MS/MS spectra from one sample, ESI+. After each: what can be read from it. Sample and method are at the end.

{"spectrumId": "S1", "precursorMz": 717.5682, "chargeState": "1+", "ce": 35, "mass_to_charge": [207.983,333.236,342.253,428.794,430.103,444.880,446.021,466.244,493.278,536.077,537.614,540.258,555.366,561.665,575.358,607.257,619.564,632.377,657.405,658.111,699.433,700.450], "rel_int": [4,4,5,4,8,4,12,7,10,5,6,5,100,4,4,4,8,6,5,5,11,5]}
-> Ion formula probably C40H78NO9+. The selected precursor is its M+1 isotope peak. tR 2898 s.

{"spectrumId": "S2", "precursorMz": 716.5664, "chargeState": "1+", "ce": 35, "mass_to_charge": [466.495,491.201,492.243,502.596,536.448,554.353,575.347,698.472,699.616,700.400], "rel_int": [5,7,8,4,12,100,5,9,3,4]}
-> Ion formula probably C40H78NO9+. A better scan would help confirm this. Some main peaks are unassigned, so the spectrum may be mixed. tR 2900 s.

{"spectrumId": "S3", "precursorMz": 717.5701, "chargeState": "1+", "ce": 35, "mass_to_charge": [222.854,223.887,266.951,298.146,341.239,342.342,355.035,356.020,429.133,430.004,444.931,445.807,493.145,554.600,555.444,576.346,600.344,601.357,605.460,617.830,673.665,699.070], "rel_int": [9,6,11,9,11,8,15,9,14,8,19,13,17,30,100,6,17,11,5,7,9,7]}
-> Ion formula probably C40H78NO9+. The selected precursor is its M+1 isotope peak. tR 2900 s.

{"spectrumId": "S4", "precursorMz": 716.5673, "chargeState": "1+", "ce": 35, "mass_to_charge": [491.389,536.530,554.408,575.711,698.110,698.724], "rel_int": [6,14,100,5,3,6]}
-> Ion formula probably C40H78NO9+. A better scan would help confirm this. Some main peaks are unassigned, so the spectrum may be mixed. tR 2901 s.

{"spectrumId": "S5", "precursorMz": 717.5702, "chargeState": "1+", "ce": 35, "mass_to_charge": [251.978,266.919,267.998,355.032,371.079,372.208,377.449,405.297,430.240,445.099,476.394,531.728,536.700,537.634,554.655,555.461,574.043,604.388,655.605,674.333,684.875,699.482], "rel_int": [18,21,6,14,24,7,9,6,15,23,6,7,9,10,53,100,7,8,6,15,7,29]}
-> Ion formula probably C40H78NO9+. The selected precursor is its M+1 isotope peak. tR 2902 s.

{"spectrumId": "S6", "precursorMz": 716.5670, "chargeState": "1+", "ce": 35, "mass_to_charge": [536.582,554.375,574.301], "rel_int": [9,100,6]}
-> Ion formula probably C40H78NO9+. A better scan would help confirm this. Some main peaks are unassigned, so the spectrum may be mixed. tR 2903 s.

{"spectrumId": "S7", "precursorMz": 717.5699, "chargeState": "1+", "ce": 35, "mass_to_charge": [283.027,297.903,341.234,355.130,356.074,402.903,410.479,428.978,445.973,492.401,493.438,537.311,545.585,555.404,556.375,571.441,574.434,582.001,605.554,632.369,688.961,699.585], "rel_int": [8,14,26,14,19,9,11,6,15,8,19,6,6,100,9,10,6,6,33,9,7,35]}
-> Ion formula probably C40H78NO9+. The selected precursor is its M+1 isotope peak. tR 2903 s.

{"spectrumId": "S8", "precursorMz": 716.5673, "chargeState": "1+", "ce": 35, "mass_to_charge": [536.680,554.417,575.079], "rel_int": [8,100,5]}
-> Ion formula probably C40H78NO9+. A better scan would help confirm this. Estimated probability 0.69. tR 2905 s.

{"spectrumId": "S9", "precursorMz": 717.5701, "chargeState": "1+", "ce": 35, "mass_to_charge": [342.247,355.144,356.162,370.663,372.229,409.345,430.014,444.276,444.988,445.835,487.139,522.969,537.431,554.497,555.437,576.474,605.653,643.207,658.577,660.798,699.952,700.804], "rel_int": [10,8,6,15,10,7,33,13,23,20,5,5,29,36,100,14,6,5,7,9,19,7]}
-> Ion formula probably C40H78NO9+. The selected precursor is its M+1 isotope peak. tR 2905 s.

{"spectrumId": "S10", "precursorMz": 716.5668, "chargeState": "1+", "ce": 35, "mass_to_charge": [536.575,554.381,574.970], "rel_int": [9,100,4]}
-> Ion formula probably C40H78NO9+. A better scan would help confirm this. Some main peaks are unassigned, so the spectrum may be mixed. tR 2906 s.

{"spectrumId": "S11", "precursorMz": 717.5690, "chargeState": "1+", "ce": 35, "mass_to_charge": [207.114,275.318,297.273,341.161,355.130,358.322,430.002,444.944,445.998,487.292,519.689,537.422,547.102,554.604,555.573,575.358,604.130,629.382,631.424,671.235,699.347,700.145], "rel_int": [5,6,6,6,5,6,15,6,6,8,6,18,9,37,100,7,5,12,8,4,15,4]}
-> A weak lead: HexCer 34:1;O3, C40H77NO9, [M+H]+. The selected precursor is its M+1 isotope peak. Estimated probability 0.65. tR 2907 s.

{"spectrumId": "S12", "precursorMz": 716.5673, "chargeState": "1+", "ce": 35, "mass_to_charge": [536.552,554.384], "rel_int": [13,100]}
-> Ion formula probably C40H78NO9+. A better scan would help confirm this. Some main peaks are unassigned, so the spectrum may be mixed. tR 2908 s.

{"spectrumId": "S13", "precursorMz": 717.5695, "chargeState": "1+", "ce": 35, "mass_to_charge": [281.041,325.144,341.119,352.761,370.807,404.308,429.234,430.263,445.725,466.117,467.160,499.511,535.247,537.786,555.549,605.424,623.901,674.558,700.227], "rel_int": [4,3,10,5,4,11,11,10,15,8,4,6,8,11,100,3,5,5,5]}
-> Ion formula probably C40H78NO9+. The selected precursor is its M+1 isotope peak. Estimated probability 0.66. tR 2909 s.

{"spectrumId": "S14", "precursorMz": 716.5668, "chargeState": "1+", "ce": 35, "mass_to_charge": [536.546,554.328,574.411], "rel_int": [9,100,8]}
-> Ion formula probably C40H78NO9+. A better scan would help confirm this. Some main peaks are unassigned, so the spectrum may be mixed. tR 2910 s.

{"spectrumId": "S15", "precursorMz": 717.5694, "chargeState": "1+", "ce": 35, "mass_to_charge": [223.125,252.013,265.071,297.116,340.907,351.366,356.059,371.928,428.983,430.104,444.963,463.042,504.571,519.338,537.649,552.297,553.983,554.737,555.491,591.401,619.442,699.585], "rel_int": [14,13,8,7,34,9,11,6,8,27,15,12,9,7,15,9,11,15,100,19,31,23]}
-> Ion formula probably C40H78NO9+. The selected precursor is its M+1 isotope peak. tR 2910 s.

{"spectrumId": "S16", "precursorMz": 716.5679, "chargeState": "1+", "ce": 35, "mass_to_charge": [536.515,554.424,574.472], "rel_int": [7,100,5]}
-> Ion formula probably C40H78NO9+. A better scan would help confirm this. Estimated probability 0.69. tR 2912 s.
Peak formulas, by exact mass: 536.515 C38H66N+; 554.424 C28H60NO9+; 574.472 C32H64NO7+

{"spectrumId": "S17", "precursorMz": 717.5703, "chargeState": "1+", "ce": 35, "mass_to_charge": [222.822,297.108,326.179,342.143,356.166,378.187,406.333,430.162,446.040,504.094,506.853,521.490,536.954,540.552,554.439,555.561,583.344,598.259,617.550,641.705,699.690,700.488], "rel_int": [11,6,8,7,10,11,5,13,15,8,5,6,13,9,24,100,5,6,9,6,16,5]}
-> A weak lead: HexCer 34:1;O3, C40H77NO9, [M+H]+. The selected precursor is its M+1 isotope peak. Estimated probability 0.62. tR 2912 s.

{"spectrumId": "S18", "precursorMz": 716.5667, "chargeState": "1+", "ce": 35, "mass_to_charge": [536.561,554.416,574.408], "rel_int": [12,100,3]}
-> Ion formula probably C40H78NO9+. A better scan would help confirm this. Estimated probability 0.69. tR 2913 s.

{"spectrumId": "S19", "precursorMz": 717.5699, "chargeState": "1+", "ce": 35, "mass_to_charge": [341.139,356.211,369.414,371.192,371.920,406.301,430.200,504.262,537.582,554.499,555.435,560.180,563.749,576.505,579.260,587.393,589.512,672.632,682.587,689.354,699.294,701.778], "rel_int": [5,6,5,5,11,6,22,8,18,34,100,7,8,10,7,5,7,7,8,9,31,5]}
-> Ion formula probably C40H78NO9+. The selected precursor is its M+1 isotope peak. tR 2914 s.

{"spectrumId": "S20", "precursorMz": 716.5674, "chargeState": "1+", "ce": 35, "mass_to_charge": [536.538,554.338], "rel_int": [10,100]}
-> Ion formula probably C40H78NO9+. A better scan would help confirm this. Some main peaks are unassigned, so the spectrum may be mixed. tR 2915 s.

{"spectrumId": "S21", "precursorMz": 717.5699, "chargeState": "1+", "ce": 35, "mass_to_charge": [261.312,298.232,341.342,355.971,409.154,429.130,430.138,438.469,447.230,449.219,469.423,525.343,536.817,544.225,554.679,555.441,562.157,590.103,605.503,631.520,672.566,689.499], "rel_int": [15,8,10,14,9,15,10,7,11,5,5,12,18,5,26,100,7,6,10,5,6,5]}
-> Ion formula probably C40H78NO9+. The selected precursor is its M+1 isotope peak. tR 2915 s.

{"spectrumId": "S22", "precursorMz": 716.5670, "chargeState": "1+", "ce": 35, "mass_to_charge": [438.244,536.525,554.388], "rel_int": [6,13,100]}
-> Ion formula probably C40H78NO9+. A better scan would help confirm this. Some main peaks are unassigned, so the spectrum may be mixed. tR 2917 s.

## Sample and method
Species named by the depositors: Brassica oleracea var. capitata
Acquired on: LTQ-FT (Thermo Fisher Scientific)
Sample: organism: Brassica oleracea var. capitata; cultivar: T-767; tissue: leaf
Data set: Comparison of leaf metabolites among cabbage varieties
Repository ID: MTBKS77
